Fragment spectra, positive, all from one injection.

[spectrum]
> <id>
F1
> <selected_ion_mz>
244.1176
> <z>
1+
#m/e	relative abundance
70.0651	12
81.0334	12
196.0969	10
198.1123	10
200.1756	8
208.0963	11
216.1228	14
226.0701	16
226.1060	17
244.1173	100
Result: Neutral losses: H2O to 226.1060, CO to 216.1228, 2 H2O to 208.0963, CH2O2 to 198.1123. Best ion formula, uncertain: C11H18NO5+. This ion alone may not settle the call. RT 2.4 min.

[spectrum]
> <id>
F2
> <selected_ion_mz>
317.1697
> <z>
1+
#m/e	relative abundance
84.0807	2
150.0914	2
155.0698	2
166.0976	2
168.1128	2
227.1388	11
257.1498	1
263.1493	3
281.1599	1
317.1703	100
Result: Neutral losses: C2H4O2 to 257.1498. Fragments with one fitting formula: 168.1128 C8H14N3O+, 166.0976 C8H12N3O+, 155.0698 C8H11O3+, 150.0914 C9H12NO+, 84.0807 C5H10N+. Often a marker: 84.0807 (lysine or pipecolate immonium); isomers are possible. Formula candidates: C14H25N2O6+, score 0.11. RT 2.0 min.

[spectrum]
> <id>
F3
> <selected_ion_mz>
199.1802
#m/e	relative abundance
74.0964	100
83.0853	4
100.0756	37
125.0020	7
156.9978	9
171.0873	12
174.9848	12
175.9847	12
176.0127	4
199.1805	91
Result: C11H23N2O+; most likely C11H22N2O as [M+H]+. No structure assigned. This scan alone may not settle the call. RT 1.1 min.
Possible structures for C11H22N2O [M+H]+ (probability): 0.46 3-cyclohexyl-1,1-diethylurea, CCN(CC)C(=O)NC1CCCCC1; 0.54 other

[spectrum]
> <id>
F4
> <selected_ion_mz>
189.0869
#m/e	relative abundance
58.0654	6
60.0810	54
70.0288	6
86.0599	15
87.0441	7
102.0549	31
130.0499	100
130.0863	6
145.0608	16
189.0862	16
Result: C7H13N2O4+; most likely C7H12N2O4 as [M+H]+. No structure assigned. Likely class: Carboxylic acids and derivatives. RT 1.8 min.

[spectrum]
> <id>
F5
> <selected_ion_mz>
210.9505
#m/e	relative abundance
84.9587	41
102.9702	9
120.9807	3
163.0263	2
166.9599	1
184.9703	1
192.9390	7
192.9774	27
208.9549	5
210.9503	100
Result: Likely inorganic or metal-containing ion. RT 1.3 min.

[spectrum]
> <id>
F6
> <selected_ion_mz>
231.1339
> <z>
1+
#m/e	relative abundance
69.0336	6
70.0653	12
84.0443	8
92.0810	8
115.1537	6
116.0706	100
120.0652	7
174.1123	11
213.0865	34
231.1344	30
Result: Best ion formula, uncertain: C10H19N2O4+. RT 1.9 min.

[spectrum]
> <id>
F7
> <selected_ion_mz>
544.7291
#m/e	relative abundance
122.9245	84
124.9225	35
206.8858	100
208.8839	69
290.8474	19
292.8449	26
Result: Likely inorganic or metal-containing ion. RT 1.4 min.

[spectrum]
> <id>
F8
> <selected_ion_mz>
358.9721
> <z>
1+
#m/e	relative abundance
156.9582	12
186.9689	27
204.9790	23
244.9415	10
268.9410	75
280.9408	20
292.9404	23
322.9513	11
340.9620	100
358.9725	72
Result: Likely inorganic or metal-containing ion. RT 1.8 min.

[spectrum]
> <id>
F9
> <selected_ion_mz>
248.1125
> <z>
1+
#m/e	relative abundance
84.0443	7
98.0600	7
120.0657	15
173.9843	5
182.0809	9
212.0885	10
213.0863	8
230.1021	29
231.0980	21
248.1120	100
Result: Neutral losses: H2O to 230.1021. C10H18NO6+; most likely C10H17NO6 as [M+H]+. No structure assigned. RT 1.8 min.
Possible structures for C10H17NO6 [M+H]+ (probability): 0.14 CC(CCC(=O)O)C(=O)NC(C(=O)O)C(C)O; 0.86 other

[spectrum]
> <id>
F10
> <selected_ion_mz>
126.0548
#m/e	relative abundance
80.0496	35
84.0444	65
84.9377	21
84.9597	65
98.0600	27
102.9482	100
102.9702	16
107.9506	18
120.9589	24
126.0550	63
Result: Neutral losses: CO to 98.0600, C2H2O to 84.0444, CH2O2 to 80.0496. Assigned ions: 98.0600 C5H8NO+, 84.0444 C4H6NO+, 80.0496 C5H6N+. The ion is C6H8NO2+. RT 1.1 min.

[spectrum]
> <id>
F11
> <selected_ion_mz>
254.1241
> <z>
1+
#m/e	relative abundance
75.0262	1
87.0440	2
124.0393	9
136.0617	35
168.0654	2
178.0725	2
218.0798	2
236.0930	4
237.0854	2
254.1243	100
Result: Fragments with one fitting formula: 136.0617 C5H6N5+. Often a marker: 136.0617 (protonated adenine); isomers are possible. Formula candidates: C10H16N5O3+, score 0.11. RT 2.7 min.

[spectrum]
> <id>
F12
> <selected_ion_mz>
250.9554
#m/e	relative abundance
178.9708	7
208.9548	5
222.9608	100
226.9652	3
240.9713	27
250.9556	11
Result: Likely inorganic or metal-containing ion. RT 1.2 min.

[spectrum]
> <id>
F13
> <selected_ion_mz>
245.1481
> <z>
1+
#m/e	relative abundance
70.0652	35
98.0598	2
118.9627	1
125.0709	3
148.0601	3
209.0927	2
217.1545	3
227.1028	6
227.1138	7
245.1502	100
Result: Fragments with one fitting formula: 125.0709 C6H9N2O+, 98.0598 C5H8NO+, 70.0652 C4H8N+. Often a marker: 70.0652 (proline immonium); isomers are possible. RT 2.6 min.

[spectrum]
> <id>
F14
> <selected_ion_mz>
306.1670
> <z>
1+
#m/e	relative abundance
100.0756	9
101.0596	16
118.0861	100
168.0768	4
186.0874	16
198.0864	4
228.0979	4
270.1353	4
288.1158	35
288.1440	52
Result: Fragments with one fitting formula: 118.0861 C5H12NO2+, 101.0596 C5H9O2+, 100.0756 C5H10NO+. RT 2.2 min.

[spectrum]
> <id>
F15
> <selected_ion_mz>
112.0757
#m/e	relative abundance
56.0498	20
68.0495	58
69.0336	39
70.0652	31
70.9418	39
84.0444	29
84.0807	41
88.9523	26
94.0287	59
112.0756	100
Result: Neutral losses: CO to 84.0807, C2H4 to 84.0444, C2H2O to 70.0652. The ion is C6H10NO+. RT 2.2 min.

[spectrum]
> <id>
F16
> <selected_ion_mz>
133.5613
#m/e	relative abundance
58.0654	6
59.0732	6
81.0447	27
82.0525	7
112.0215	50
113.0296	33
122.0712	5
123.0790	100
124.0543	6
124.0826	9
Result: Unassigned. RT 1.9 min.

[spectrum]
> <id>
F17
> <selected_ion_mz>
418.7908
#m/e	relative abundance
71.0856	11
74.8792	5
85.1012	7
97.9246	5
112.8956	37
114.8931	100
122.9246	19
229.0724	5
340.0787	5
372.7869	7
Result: Likely inorganic or metal-containing ion. RT 1.5 min.

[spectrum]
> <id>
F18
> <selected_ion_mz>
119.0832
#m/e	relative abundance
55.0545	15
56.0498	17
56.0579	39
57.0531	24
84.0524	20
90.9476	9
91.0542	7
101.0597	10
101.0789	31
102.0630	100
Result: Fragments with one fitting formula: 56.0498 C3H6N+, 55.0545 C4H7+. RT 2.2 min.

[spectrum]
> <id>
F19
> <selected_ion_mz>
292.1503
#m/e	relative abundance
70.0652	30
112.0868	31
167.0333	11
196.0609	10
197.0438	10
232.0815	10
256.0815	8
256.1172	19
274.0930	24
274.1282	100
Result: Neutral losses: C6H12O6 to 112.0868. Best ion formula, uncertain: C11H22N3O6+. This ion alone may not settle the call. RT 2.6 min.

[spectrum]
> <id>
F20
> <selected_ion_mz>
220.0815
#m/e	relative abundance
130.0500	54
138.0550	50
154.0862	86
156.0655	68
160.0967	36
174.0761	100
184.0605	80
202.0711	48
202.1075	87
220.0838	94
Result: Neutral losses: H2O to 202.0711, 2 H2O to 184.0605, CH2O2 to 174.0761, CH2O2 + H2O to 156.0655. Assigned ions: 184.0605 C8H10NO4+, 174.0761 C7H12NO4+, 156.0655 C7H10NO3+. C8H14NO6+; most likely C8H13NO6 as [M+H]+. No structure assigned. RT 1.7 min.

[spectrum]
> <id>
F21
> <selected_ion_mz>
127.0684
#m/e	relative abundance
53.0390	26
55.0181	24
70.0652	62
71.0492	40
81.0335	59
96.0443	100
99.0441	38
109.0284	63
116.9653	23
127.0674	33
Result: Unknown. RT 2.5 min.

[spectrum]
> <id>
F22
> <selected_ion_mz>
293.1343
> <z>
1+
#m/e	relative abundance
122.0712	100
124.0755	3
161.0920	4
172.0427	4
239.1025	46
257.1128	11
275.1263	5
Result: Neutral losses: 2 H2O to 257.1128, 3 H2O to 239.1025. Best ion formula, uncertain: C11H21N2O7+. This scan alone may not settle the call. RT 2.6 min.

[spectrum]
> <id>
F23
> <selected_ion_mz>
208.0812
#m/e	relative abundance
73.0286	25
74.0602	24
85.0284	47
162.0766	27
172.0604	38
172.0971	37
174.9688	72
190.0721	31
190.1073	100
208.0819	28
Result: Neutral losses: 2 H2O to 172.0604, CH2O2 to 162.0766. The ion is C7H14NO6+. RT 1.6 min.

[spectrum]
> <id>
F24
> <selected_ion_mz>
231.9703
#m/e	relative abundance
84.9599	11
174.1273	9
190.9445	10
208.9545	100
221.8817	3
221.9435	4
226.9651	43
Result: Likely inorganic or metal-containing ion. RT 1.3 min.

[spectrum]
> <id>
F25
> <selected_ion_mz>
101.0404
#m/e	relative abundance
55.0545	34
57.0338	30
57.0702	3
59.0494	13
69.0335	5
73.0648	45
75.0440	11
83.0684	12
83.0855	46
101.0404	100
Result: Fragments with one fitting formula: 55.0545 C4H7+. RT 1.8 min.

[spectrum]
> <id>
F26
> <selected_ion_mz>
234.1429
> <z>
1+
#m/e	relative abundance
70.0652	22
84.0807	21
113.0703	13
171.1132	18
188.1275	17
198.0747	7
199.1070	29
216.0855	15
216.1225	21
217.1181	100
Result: Neutral losses: H2O + NH3 to 199.1070. Fragments with one fitting formula: 113.0703 C5H9N2O+, 84.0807 C5H10N+. Often a marker: 84.0807 (lysine or pipecolate immonium); isomers are possible. RT 2.3 min.

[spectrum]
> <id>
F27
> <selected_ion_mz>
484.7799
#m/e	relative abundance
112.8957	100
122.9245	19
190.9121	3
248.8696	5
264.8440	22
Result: Likely inorganic or metal-containing ion. RT 1.5 min.

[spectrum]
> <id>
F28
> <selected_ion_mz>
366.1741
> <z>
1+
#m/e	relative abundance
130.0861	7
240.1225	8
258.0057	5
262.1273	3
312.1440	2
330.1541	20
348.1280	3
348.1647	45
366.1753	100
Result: Neutral losses: H2O to 348.1647, 2 H2O to 330.1541. Fragments with one fitting formula: 130.0861 C6H12NO2+. RT 2.7 min.

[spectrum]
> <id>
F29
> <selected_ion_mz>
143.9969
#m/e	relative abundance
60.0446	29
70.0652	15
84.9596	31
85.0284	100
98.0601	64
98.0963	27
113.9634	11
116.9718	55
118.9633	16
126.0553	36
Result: No confident match or formula. RT 0.5 min.

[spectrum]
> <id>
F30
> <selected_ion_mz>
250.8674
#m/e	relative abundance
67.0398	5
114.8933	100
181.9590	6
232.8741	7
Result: Likely inorganic or metal-containing ion. RT 1.5 min.

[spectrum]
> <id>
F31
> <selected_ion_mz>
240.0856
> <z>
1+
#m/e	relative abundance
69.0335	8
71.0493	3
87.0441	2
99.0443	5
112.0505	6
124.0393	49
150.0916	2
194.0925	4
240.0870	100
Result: Fragment formulas: 124.0393 C6H6NO2+, 99.0443 C5H7O2+, 71.0493 C4H7O+, 69.0335 C4H5O+. [M]+ of C11H14NO5; a weak lead is O=C(O)c1ccc[n+](C2CC(O)C(CO)O2)c1 or something close to it. RT 2.0 min.
Possible structures for C11H14NO5 [M]+ (probability): 0.39 O=C(O)c1ccc[n+](C2CC(O)C(CO)O2)c1; 0.03 O=C(O)c1ccc[n+](C2COC(CO)C2O)c1 (in silico); 0.58 other

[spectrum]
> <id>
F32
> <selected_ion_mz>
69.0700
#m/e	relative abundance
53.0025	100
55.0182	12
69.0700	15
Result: The ion is C5H9+. This ion alone may not settle the call. RT 2.2 min.

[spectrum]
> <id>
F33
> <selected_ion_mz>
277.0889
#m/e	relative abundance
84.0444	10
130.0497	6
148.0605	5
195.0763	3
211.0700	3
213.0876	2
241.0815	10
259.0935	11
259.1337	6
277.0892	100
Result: The ion is C9H18NaO8+. This ion alone may not settle the call. RT 2.1 min.

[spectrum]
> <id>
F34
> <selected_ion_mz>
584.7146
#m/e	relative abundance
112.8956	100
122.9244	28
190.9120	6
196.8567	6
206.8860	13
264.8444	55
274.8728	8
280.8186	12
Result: Likely inorganic or metal-containing ion. RT 1.5 min.

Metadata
Species: Homo sapiens
Preparation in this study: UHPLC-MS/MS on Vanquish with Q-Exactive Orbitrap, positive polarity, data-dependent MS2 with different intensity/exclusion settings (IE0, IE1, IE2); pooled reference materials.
Material: stool
Extract: lyophilized
Treatment: vegan diet
Method: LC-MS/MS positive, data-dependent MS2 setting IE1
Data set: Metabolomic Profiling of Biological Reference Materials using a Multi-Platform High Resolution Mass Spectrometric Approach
Keywords: Metabolomics, Biofluid
Repository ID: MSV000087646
